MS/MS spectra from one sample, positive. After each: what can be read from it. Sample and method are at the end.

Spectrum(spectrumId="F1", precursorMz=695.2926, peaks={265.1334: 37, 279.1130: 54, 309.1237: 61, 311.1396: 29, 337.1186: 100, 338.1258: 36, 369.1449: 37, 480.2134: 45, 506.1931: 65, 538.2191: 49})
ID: Candidate ion formulas, none certain: C35H43N4O11+ (97% of fragment height). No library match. CE 27.5.

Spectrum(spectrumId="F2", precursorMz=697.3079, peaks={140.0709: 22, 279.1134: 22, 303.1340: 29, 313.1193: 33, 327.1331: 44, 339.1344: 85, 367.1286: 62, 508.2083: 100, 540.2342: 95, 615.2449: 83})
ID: By mass alone: 140.0709 C7H10NO2+. No formula scored well. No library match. CE 27.5.

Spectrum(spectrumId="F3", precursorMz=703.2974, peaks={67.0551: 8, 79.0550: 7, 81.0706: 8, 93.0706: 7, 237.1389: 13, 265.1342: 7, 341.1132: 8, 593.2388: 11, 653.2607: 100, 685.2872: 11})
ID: Precursor loses H2O to 685.2872. No formula scored well. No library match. CE 27.5.

Spectrum(spectrumId="F4", precursorMz=680.5098, peaks={67.0551: (79, "C5H7+"), 79.0549: (75, "C6H7+"), 81.0706: (100, "C6H9+"), 91.0549: (45, "C7H7+"), 93.0705: (81, "C7H9+"), 95.0862: (60, "C7H11+"), 179.1431: (96, "C12H19O+"), 277.2160: (74, "C18H29O2+"), 351.2531: (47, "C21H35O4+"), 545.3832: 87})
ID: Tentative composition C39H70NO8+. Confidence 0.59. CE 27.5.

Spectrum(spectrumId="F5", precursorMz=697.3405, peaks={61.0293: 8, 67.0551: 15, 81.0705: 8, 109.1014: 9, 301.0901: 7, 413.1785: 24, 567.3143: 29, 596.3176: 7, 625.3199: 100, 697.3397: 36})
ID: By mass alone: 109.1014 C8H13+. No formula scored well. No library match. CE 27.5.

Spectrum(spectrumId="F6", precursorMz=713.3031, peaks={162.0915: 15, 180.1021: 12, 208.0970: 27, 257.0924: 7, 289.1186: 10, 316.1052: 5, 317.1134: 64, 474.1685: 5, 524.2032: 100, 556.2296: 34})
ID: Candidate ion formulas, none certain: C35H45N4O12+ (97% of fragment height). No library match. CE 27.5.

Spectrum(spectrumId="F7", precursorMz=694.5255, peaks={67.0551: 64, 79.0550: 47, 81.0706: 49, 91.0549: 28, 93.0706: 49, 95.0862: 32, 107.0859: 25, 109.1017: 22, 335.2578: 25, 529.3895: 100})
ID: By mass alone: 109.1017 C8H13+, 107.0859 C8H11+, 95.0862 C7H11+, 91.0549 C7H7+. Often a marker: 91.0549 (benzyl or tropylium); isomers are possible. No formula scored well. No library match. CE 27.5.

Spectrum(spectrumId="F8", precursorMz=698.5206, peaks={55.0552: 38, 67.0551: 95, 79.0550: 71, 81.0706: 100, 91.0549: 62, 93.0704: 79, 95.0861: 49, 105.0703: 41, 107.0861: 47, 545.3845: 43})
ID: By mass alone: 107.0861 C8H11+, 105.0703 C8H9+, 95.0861 C7H11+, 93.0704 C7H9+. No formula scored well. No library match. CE 27.5.

Spectrum(spectrumId="F9", precursorMz=692.4728, peaks={55.0551: (32, "C4H7+"), 67.0551: (64, "C5H7+"), 69.0707: (44, "C5H9+"), 79.0550: (46, "C6H7+"), 81.0706: (63, "C6H9+"), 91.0548: (43, "C7H7+"), 93.0705: (43, "C7H9+"), 105.0703: (35, "C8H9+"), 291.1955: (100, "C18H27O3+"), 559.3638: (32, "C33H51O7+")})
ID: C39H66NO9+; most likely C39H62O9 as [M+NH4]+. No structure assigned. Confidence 0.81. CE 27.5.

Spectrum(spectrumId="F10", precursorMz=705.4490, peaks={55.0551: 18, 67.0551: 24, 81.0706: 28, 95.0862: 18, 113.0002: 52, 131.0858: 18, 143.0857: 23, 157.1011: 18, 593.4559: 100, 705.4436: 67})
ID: By mass alone: 157.1011 C12H13+, 143.0857 C11H11+, 131.0858 C10H11+, 95.0862 C7H11+. Candidate ion formulas, none certain: C40H66O8P+ (76% of fragment height). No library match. CE 27.5.

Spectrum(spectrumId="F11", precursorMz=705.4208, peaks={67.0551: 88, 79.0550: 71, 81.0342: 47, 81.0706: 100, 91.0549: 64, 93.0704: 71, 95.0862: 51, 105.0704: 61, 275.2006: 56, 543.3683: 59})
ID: Precursor loses C6H10O5 to 543.3683. By mass alone: 105.0704 C8H9+, 95.0862 C7H11+, 93.0704 C7H9+. No formula scored well. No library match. CE 27.5.

Spectrum(spectrumId="F12", precursorMz=688.5206, peaks={57.0708: (84, "C4H9+"), 59.0501: (16, "C3H7O+"), 71.0864: (55, "C5H11+"), 85.1019: (48, "C6H13+"), 87.0448: (16, "C4H7O2+"), 89.0604: (100, "C4H9O2+"), 103.0759: (8, "C5H11O2+"), 133.0862: (81, "C6H13O3+"), 177.1123: (32, "C8H17O4+"), 459.2809: (8, "C20H43O11+")})
ID: [M+NH4]+ of C34H70O12; a weak lead is CCCCCCCCCCCCOCCOCCOCCOCCOCCOCCOCCOCCOCCOCCOCCO or something close to it. Likely class: Organooxygen compounds. Confidence 0.55. CE 27.5.
Chance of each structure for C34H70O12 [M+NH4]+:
  CCCCCCCCCCCCOCCOCCOCCOCCOCCOCCOCCOCCOCCOCCOCCO (0.55)
  none of these (0.45)

Spectrum(spectrumId="F13", precursorMz=687.3025, peaks={67.0551: (7, "C5H7+"), 79.0549: (9, "C6H7+"), 81.0706: (12, "C6H9+"), 105.0704: (8, "C8H9+"), 237.1386: (14, "C16H17N2+"), 265.1339: (9, "C17H17N2O+"), 325.1553: (9, "C19H21N2O3+"), 609.2715: (13, "C35H37N4O6+ loss of C2H6O3"), 627.2814: (31, "C35H39N4O7+ loss of C2H4O2"), 655.2765: (100, "C36H39N4O8+ loss of CH4O")})
ID: C37H43N4O9+; most likely C37H42N4O9 as [M+H]+. No structure assigned. Likely class: Tetrapyrroles and derivatives. Confidence 0.81. CE 27.5.

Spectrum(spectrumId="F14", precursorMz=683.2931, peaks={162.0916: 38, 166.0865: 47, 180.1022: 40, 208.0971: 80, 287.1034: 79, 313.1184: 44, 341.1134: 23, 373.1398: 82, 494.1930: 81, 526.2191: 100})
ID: By mass alone: 166.0865 C9H12NO2+. Candidate ion formulas, none certain: C34H43N4O11+ (100% of fragment height). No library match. CE 27.5.

Spectrum(spectrumId="F15", precursorMz=712.5363, peaks={67.0551: (12, "C5H7+"), 81.0707: (11, "C6H9+"), 91.0549: (18, "C7H7+"), 94.0658: (23, "C6H8N+"), 105.0704: (13, "C8H9+"), 119.0859: (11, "C9H11+"), 231.2109: (10, "C17H27+"), 260.2375: (100, "C18H30N+"), 514.4628: (12, "C34H60NO2+"), 532.4733: (25, "C34H62NO3+")})
ID: Tentatively the lipid HexCer 34:3;O3 (C40H73NO9, [M+H]+). Confidence 0.68. CE 27.5.

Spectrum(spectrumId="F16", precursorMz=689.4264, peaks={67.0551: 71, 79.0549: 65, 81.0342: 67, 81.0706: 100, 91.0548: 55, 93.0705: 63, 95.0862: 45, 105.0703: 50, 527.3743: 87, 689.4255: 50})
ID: Precursor loses C6H10O5 to 527.3743. By mass alone: 105.0703 C8H9+, 95.0862 C7H11+, 93.0705 C7H9+, 91.0548 C7H7+. Often a marker: 91.0548 (benzyl or tropylium); isomers are possible. No formula scored well. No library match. CE 27.5.

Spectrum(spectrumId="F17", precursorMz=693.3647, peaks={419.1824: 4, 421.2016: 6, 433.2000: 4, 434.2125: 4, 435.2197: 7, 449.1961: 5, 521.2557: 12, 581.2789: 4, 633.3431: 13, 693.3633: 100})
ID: Precursor loses C2H4O2 to 633.3431. No formula scored well. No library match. CE 27.5.

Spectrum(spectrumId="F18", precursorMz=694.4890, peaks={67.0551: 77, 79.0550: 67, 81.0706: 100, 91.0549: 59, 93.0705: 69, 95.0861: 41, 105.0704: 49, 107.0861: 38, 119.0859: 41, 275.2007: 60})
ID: By mass alone: 119.0859 C9H11+, 107.0861 C8H11+, 105.0704 C8H9+, 95.0861 C7H11+, 93.0705 C7H9+, 91.0549 C7H7+. Often a marker: 91.0549 (benzyl or tropylium); isomers are possible. No formula scored well. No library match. CE 27.5.

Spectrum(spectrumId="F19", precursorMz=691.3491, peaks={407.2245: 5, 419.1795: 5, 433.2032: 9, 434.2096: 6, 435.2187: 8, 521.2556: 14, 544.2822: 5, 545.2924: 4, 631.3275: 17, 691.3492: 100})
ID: Precursor loses C2H4O2 to 631.3275, C6H10O4 to 545.2924. No formula scored well. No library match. CE 27.5.

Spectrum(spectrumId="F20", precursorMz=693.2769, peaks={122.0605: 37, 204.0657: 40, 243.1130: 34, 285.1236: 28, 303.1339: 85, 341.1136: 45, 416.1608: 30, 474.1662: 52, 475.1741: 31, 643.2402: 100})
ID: By mass alone: 122.0605 C7H8NO+. Candidate ion formulas, none certain: C35H41N4O11+ (100% of fragment height). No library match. CE 27.5.

Spectrum(spectrumId="F21", precursorMz=689.3382, peaks={61.0293: (28, "C2H5O2+"), 67.0551: (21, "C5H7+"), 69.0343: (21, "C4H5O+"), 79.0550: (26, "C6H7+"), 81.0342: (27, "C5H5O+"), 81.0706: (24, "C6H9+"), 85.0291: (32, "C4H5O2+"), 97.0290: (31, "C5H5O2+"), 291.1953: (100, "C18H27O3+"), 365.2324: (35, "C21H33O5+")})
ID: Tentative composition C33H53O15+. Confidence 0.63. CE 27.5.

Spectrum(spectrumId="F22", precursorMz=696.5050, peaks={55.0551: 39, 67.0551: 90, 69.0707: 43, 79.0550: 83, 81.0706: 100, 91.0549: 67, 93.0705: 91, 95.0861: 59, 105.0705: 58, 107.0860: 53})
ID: By mass alone: 107.0860 C8H11+, 105.0705 C8H9+, 95.0861 C7H11+, 93.0705 C7H9+. No formula scored well. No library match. CE 27.5.

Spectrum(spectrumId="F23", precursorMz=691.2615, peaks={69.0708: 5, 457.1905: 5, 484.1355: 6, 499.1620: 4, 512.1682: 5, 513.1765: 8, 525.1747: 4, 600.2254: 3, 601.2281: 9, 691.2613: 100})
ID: No formula scored well. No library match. CE 27.5.

Spectrum(spectrumId="F24", precursorMz=685.3432, peaks={67.0551: (10, "C5H7+"), 69.0707: (11, "C5H9+"), 81.0706: (29, "C6H9+"), 93.0705: (14, "C7H9+"), 95.0861: (28, "C7H11+"), 107.0860: (14, "C8H11+"), 123.1171: (21, "C9H15+"), 149.1328: (15, "C11H17+"), 153.0184: (100, "C7H5O4+"), 305.2477: (15, "C20H33O2+")})
ID: Tentative composition C34H53O14+. Confidence 0.83. CE 27.5.

Spectrum(spectrumId="F25", precursorMz=680.2544, peaks={91.0549: 3, 93.0705: (4, "C7H9+"), 103.0547: 3, 121.0651: (100, "C8H9O+"), 122.0683: 2, 147.0437: 1, 153.0184: (16, "C7H5O4+"), 165.0548: (6, "C9H9O3+"), 273.0760: (12, "C15H13O5+"), 290.1024: (25, "C15H16NO5+")})
ID: Tentative composition C32H42NO15+. Confidence 0.68. CE 27.5.

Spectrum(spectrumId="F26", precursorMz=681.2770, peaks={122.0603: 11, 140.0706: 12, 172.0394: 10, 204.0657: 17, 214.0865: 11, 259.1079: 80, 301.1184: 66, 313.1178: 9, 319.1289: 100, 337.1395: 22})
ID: By mass alone: 140.0706 C7H10NO2+, 122.0603 C7H8NO+. Candidate ion formulas, none certain: C34H41N4O11+ (100% of fragment height). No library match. CE 27.5.

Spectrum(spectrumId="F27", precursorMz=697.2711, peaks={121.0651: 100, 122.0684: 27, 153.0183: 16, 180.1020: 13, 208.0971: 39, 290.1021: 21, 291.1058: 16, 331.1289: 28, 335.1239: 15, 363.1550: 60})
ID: By mass alone: 121.0651 C8H9O+. No formula scored well. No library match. CE 27.5.

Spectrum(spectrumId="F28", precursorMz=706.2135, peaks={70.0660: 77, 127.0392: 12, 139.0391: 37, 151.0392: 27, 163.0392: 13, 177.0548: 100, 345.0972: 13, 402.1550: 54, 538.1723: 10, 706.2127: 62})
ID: By mass alone: 139.0391 C7H7O3+, 127.0392 C6H7O3+. No formula scored well. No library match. CE 27.5.

Spectrum(spectrumId="F29", precursorMz=686.5415, peaks={57.0708: (100, "C4H9+"), 59.0500: (36, "C3H7O+"), 71.0863: (69, "C5H11+"), 85.1019: (62, "C6H13+"), 89.0603: (21, "C4H9O2+"), 99.1173: (13, "C7H15+"), 117.0915: (14, "C6H13O2+"), 133.0860: (13, "C6H13O3+"), 213.2214: (16, "C14H29O+"), 271.2634: (19, "C17H35O2+")})
ID: C35H76NO11+; most likely C35H72O11 as [M+NH4]+. No structure assigned. Likely class: Organooxygen compounds. Confidence 0.85. CE 27.5.
Chance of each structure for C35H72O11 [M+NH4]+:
  CCCCCCCCCCOCC(C)OCC(C)OCC(C)OCC(C)OCC(C)OCCOCCOCCOCCOCCO (in silico) (0.20)
  none of these (0.80)

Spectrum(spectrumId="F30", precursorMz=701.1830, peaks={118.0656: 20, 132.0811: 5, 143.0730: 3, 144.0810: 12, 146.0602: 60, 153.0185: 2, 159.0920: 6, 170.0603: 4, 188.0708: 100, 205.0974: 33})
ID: By mass alone: 159.0920 C10H11N2+, 144.0810 C10H10N+, 118.0656 C8H8N+. Candidate ion formulas, none certain: C32H33N2O16+ (93% of fragment height). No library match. CE 27.5.

Spectrum(spectrumId="F31", precursorMz=704.5160, peaks={57.0708: (40, "C4H9+"), 59.0501: (16, "C3H7O+"), 67.0551: (9, "C5H7+"), 71.0864: (72, "C5H11+"), 81.0706: (10, "C6H9+"), 85.1019: (40, "C6H13+"), 87.0447: (15, "C4H7O2+"), 89.0604: (100, "C4H9O2+"), 133.0862: (73, "C6H13O3+"), 177.1124: (27, "C8H17O4+")})
ID: [M+NH4]+ of C34H70O13; a weak lead is CCCCCCCCCCOCCOCCOCCOCCOCCOCCOCCOCCOCCOCCOCCOCCO or something close to it. Likely class: Organooxygen compounds. Confidence 0.55. CE 27.5.
Chance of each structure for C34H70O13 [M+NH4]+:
  CCCCCCCCCCOCCOCCOCCOCCOCCOCCOCCOCCOCCOCCOCCOCCO (0.55)
  none of these (0.45)

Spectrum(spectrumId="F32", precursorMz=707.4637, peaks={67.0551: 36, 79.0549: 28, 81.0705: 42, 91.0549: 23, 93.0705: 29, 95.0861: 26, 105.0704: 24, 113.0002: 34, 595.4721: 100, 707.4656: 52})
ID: By mass alone: 105.0704 C8H9+, 95.0861 C7H11+, 93.0705 C7H9+. No formula scored well. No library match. CE 27.5.

Spectrum(spectrumId="F33", precursorMz=691.3529, peaks={67.0551: (15, "C5H7+"), 69.0707: (16, "C5H9+"), 81.0705: (27, "C6H9+"), 91.0548: (22, "C7H7+"), 93.0706: (19, "C7H9+"), 105.0704: (32, "C8H9+"), 107.0860: (16, "C8H11+"), 133.1014: (16, "C10H13+"), 275.2003: (33, "C18H27O2+"), 349.2378: (100, "C21H33O4+")})
ID: C33H55O15+; most likely C33H54O15 as [M+H]+. No structure assigned. Confidence 0.82. CE 27.5.

Spectrum(spectrumId="F34", precursorMz=691.4415, peaks={67.0551: (82, "C5H7+"), 79.0549: (57, "C6H7+"), 81.0342: (49, "C5H5O+"), 81.0706: (100, "C6H9+"), 83.0498: (32, "C5H7O+"), 91.0548: (44, "C7H7+"), 93.0705: (70, "C7H9+"), 95.0862: (67, "C7H11+"), 105.0704: (36, "C8H9+"), 529.3882: (35, "C33H53O5+")})
ID: Tentative composition C39H63O10+. Confidence 0.56. CE 27.5.

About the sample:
Study organism: Calliandra haematocephala
MS platform: Q Exactive
Data set: Reference metabolome of Calliandra haematocephala, several tissues, redundant spectra removed
